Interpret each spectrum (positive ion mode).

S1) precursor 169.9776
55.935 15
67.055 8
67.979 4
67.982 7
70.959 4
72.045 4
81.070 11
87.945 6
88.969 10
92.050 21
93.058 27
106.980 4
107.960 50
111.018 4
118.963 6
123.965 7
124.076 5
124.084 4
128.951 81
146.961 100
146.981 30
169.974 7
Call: Reads as inorganic or metal-containing ion. Elutes at 135 s.

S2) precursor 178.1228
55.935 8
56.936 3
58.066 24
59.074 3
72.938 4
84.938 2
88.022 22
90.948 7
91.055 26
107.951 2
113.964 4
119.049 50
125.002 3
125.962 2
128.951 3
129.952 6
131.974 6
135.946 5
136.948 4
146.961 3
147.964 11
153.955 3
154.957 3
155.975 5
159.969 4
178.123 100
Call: Tentative composition C11H16NO+. The call may need more than this one scan. Elutes at 136 s.
Fragment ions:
  178.123 precursor
  119.049 C8H7O+
  91.055 C7H7+
  58.066 C3H8N+
Ranked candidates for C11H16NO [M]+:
  (2-formylphenyl)methyl-trimethylazanium, C[N+](C)(C)Cc1ccccc1C=O 20%
  trimethyl(phenacyl)azanium, C[N+](C)(C)CC(=O)c1ccccc1 12%
  (3-formylphenyl)methyl-trimethylazanium, C[N+](C)(C)Cc1cccc(C=O)c1 8%
  (4-formylphenyl)methyl-trimethylazanium, C[N+](C)(C)Cc1ccc(C=O)cc1 5%
  not listed 55%

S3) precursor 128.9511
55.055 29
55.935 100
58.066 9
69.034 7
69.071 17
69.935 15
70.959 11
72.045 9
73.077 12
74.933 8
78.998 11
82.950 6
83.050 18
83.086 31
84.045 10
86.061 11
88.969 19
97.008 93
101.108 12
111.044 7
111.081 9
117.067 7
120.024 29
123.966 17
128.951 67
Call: Not annotated. Elutes at 137 s.

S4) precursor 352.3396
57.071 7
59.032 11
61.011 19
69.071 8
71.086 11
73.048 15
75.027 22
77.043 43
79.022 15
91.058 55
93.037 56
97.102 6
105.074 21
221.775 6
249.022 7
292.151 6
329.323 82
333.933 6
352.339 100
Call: No confident match or formula. Elutes at 137 s.

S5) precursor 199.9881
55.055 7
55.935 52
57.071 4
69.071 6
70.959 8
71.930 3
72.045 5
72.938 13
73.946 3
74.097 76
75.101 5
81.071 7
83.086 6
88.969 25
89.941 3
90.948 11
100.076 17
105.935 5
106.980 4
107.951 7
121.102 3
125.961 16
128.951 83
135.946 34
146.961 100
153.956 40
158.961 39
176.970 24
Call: Reads as inorganic or metal-containing ion. Elutes at 138 s.

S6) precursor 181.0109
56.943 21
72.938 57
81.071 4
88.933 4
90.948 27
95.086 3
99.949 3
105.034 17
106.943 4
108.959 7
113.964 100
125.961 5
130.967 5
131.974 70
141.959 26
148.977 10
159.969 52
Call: Reads as inorganic or metal-containing ion. Elutes at 139 s.

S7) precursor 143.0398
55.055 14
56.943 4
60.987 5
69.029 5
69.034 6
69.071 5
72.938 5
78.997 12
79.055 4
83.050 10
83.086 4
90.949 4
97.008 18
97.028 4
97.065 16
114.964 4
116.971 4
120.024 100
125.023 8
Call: No annotation. Elutes at 142 s.

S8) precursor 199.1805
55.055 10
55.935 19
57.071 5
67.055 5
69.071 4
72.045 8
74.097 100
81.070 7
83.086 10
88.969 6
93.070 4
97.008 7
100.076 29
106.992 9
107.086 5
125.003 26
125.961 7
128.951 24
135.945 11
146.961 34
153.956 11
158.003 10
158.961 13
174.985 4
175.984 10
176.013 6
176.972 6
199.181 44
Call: Tentative composition C11H23N2O+. Elutes at 143 s.

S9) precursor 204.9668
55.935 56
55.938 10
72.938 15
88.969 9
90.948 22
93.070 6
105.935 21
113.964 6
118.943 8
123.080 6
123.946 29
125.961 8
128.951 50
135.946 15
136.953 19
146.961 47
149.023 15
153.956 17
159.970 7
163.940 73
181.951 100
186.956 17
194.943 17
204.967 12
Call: Reads as inorganic or metal-containing ion. Elutes at 143 s.

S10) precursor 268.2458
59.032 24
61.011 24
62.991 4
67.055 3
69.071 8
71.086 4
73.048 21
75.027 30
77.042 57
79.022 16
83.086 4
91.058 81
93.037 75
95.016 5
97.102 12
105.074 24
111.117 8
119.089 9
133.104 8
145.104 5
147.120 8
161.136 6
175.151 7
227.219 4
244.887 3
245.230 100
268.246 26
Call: No confident match or formula. Elutes at 145 s.

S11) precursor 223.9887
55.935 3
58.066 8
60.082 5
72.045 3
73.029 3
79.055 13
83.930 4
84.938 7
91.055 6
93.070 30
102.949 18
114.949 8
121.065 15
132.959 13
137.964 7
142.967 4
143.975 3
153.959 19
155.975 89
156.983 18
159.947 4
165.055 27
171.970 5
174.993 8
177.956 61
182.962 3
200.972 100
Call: Reads as inorganic or metal-containing ion. Elutes at 146 s.

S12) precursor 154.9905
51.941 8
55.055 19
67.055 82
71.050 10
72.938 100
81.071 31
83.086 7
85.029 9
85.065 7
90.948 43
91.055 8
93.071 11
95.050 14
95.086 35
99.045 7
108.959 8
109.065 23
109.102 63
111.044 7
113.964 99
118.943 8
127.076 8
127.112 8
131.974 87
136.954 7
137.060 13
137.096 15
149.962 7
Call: Reads as iron adduct ion (FeC4H7N2O+). Elutes at 147 s.

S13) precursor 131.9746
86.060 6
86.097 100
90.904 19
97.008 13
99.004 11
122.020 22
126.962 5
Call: No confident match or formula. Elutes at 152 s.

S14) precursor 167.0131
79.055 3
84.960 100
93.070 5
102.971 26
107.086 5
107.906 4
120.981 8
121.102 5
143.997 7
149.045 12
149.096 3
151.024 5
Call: Reads as calcium adduct ion (CaC5H7N2O2+). Elutes at 155 s.

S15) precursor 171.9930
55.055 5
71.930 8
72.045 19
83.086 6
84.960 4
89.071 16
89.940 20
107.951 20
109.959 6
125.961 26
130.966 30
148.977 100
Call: Reads as inorganic or metal-containing ion. Elutes at 160 s.

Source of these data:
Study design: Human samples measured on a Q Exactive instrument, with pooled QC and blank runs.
Run type: blank
Method: Q Exactive
Project: data grenoble-08-06-2020-blabla
